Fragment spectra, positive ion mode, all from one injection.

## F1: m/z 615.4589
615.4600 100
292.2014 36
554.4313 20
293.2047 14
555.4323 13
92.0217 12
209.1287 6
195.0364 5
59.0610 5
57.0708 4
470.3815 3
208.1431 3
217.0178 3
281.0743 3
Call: Tentative composition C36H64NaO6+. This scan alone may not settle the call. Retention 351 s.

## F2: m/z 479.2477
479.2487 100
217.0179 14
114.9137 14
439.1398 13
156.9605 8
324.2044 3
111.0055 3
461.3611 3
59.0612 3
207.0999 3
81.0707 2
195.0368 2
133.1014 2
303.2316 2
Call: Low-mass fragments fit 133.1014 C10H13+. Retention 345 s.

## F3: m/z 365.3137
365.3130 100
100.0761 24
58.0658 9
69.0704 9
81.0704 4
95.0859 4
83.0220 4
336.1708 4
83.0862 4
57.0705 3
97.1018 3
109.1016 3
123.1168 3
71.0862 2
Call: Low-mass fragments fit 100.0761 C5H10NO+, 95.0859 C7H11+, 83.0862 C6H11+, 81.0704 C6H9+, 69.0704 C5H9+. Retention 339 s.

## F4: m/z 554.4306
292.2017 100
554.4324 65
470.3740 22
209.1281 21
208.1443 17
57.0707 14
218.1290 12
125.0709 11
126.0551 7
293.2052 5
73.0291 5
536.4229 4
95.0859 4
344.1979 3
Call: Low-mass fragments fit 126.0551 C6H8NO2+, 125.0709 C6H9N2O+. Retention 351 s.

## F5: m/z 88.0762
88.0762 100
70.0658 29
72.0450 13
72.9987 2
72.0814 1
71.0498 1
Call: Losses from the precursor: H2O to 70.0658. Fragments: 72.0450 C3H6NO+, 70.0658 C4H8N+. C4H10NO+; most likely C4H9NO as [M+H]+. No structure assigned. Retention 350 s.

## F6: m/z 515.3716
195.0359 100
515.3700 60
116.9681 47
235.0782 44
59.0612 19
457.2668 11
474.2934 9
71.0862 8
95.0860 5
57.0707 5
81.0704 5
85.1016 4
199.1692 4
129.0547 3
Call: Low-mass fragments fit 95.0860 C7H11+, 71.0862 C5H11+. Retention 346 s.

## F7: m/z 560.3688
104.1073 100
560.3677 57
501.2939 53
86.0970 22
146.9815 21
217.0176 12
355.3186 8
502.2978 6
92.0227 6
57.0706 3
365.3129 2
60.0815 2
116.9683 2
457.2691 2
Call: Peaks explained: 146.9815 C2H5NaO4P+, 104.1073 C5H14NO+, 86.0970 C5H12N+. Likely the lipid LPC 19:0 (C27H56NO7P, [M+Na]+). Retention 338 s.

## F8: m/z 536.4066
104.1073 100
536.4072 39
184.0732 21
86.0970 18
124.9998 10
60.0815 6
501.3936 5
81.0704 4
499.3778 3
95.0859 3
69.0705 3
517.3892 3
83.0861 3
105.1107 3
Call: Main product ions: 184.0732 C5H15NO4P+, 124.9998 C2H6O4P+, 104.1073 C5H14NO+, 86.0970 C5H12N+. Likely the lipid LPC O-20:1 (C28H58NO6P, [M+H]+). Retention 344 s.

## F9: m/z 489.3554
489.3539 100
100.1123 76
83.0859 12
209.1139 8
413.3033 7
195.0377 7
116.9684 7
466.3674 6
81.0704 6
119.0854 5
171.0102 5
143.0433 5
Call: Tentative composition C28H50NaO5+. Another ion of the same compound would help confirm this. Retention 352 s.

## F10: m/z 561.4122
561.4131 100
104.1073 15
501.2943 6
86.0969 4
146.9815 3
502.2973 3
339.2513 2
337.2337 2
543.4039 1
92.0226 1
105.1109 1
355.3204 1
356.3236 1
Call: Low-mass fragments fit 104.1073 C5H14NO+, 86.0969 C5H12N+. Retention 345 s.

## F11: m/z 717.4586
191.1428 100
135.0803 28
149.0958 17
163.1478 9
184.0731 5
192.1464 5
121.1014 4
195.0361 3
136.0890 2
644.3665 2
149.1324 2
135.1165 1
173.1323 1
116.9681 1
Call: Likely Antioxidant TH-1790, Cc1cc(C(C)(C)C)c(O)c(C)c1Cn1c(=O)n(Cc2c(C)cc(C(C)(C)C)c(O)c2C)c(=O)n(Cc2c(C)cc(C(C)(C)C)c(O)c2C)c1=O (C42H57N3O6, [M+NH4]+). Retention 339 s.
Chance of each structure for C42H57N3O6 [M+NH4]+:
  Antioxidant TH-1790, Cc1cc(C(C)(C)C)c(O)c(C)c1Cn1c(=O)n(Cc2c(C)cc(C(C)(C)C)c(O)c2C)c(=O)n(Cc2c(C)cc(C(C)(C)C)c(O)c2C)c1=O 0.81
  something else 0.19

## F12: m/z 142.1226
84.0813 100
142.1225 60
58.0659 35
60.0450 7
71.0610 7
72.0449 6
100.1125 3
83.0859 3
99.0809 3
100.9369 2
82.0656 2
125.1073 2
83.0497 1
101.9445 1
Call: C8H16NO+; most likely C8H15NO as [M+H]+. No structure assigned. Retention 350 s.

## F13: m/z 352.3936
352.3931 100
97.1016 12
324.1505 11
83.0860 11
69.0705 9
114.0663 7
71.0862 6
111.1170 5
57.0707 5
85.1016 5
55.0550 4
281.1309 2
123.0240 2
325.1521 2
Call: Fragments: 97.1016 C7H13+, 83.0860 C6H11+, 71.0862 C5H11+, 69.0705 C5H9+. Tentative composition C24H50N+. Retention 349 s.

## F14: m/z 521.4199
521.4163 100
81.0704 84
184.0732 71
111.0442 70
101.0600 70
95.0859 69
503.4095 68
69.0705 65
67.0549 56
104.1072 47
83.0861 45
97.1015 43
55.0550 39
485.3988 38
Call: Low-mass fragments fit 111.0442 C6H7O2+, 101.0600 C5H9O2+, 95.0859 C7H11+, 81.0704 C6H9+, 69.0705 C5H9+. Retention 344 s.

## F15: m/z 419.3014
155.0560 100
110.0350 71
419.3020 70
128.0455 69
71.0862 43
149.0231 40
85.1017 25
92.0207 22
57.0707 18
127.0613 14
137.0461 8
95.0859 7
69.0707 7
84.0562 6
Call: Low-mass fragments fit 137.0461 C5H5N4O+, 110.0350 C4H4N3O+, 95.0859 C7H11+, 85.1017 C6H13+, 71.0862 C5H11+. Retention 338 s.

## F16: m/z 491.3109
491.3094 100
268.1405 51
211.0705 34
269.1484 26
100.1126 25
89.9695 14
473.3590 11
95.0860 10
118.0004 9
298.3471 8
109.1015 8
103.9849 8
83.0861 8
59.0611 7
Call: Low-mass fragments fit 109.1015 C8H13+, 100.1126 C6H14N+, 95.0860 C7H11+, 83.0861 C6H11+, 59.0611 C2H7N2+. Retention 347 s.

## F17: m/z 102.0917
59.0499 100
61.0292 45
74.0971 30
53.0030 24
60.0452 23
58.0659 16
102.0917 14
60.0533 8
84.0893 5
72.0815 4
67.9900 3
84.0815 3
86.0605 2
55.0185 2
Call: Losses from the precursor: CO to 74.0971, C3H6 to 60.0452. Main product ions: 74.0971 C4H12N+, 59.0499 C3H7O+. Tentative composition C5H12NO+. Retention 345 s.

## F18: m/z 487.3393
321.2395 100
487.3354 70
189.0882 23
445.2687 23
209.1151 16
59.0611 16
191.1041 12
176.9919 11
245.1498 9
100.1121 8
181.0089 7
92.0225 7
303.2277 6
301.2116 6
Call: Low-mass fragments fit 100.1121 C6H14N+. Retention 341 s.

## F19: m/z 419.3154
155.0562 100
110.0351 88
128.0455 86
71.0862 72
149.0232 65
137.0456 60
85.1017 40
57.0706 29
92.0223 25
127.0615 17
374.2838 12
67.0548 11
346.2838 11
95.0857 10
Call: C26H43O4+; most likely C26H42O4 as [M+H]+. No structure assigned. Retention 336 s.

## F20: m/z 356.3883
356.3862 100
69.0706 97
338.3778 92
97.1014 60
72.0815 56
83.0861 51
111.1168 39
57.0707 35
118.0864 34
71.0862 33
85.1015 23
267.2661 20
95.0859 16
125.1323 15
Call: Losses from the precursor: H2O to 338.3778. Low-mass fragments fit 111.1168 C8H15+, 97.1014 C7H13+, 83.0861 C6H11+, 72.0815 C4H10N+, 69.0706 C5H9+. Retention 337 s.

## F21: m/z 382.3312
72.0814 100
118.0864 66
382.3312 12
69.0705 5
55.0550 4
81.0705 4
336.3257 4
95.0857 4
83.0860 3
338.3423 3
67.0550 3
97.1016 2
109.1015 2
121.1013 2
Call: A weak lead: FA 18:1 amide of valine, C23H43NO3, [M+H]+. Retention 341 s.

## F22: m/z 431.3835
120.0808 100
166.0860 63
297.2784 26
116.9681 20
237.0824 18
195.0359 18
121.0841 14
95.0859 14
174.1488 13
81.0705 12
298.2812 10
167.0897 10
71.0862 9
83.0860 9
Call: Low-mass fragments fit 120.0808 C8H10N+, 95.0859 C7H11+, 83.0860 C6H11+, 81.0705 C6H9+, 71.0862 C5H11+. Retention 340 s.

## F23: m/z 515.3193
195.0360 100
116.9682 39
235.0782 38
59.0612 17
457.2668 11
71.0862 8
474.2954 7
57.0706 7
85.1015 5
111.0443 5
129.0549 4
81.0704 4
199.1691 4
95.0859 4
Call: Low-mass fragments fit 85.1015 C6H13+, 71.0862 C5H11+. Retention 346 s.

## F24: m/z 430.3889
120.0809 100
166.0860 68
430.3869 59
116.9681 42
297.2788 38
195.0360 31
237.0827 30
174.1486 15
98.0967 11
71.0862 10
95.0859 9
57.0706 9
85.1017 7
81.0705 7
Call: Low-mass fragments fit 120.0809 C8H10N+, 98.0967 C6H12N+, 95.0859 C7H11+, 71.0862 C5H11+, 57.0706 C4H9+. Retention 350 s.

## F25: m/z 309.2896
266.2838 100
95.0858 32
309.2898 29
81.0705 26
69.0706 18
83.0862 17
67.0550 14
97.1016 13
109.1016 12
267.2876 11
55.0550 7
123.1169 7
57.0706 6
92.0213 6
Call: Losses from the precursor: HNCO to 266.2838. Assigned ions: 97.1016 C7H13+, 95.0858 C7H11+, 83.0862 C6H11+, 81.0705 C6H9+, 69.0706 C5H9+, 67.0550 C5H7+. Composition C19H37N2O+; not identified further. Likely class: Carboximidic acids and derivatives. Retention 336 s.

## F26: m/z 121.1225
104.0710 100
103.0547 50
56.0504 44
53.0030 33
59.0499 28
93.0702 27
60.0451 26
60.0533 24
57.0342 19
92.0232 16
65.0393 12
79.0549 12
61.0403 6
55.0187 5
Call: Unassigned. Retention 345 s.

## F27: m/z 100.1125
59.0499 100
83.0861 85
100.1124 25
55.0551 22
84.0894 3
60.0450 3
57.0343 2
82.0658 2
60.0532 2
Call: Losses from the precursor: NH3 to 83.0861, C2H7N to 55.0551. Peaks explained: 83.0861 C6H11+, 55.0551 C4H7+. Composition C6H14N+; not identified further. Retention 336 s.

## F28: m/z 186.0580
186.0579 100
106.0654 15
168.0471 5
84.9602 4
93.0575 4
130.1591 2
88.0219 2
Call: Losses from the precursor: H2O to 168.0471. Fragment formulas: 106.0654 C7H8N+, 88.0219 C3H6NS+. Tentative composition C8H12NO2S+. Retention 352 s.

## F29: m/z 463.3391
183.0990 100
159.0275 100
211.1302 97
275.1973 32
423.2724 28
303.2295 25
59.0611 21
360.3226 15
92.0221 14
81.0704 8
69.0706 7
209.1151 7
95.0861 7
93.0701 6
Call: Low-mass fragments fit 95.0861 C7H11+, 93.0701 C7H9+, 81.0704 C6H9+, 59.0611 C2H7N2+. Retention 344 s.

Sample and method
Sample origin: Homo sapiens
MS platform: Q-Exactive MS
Study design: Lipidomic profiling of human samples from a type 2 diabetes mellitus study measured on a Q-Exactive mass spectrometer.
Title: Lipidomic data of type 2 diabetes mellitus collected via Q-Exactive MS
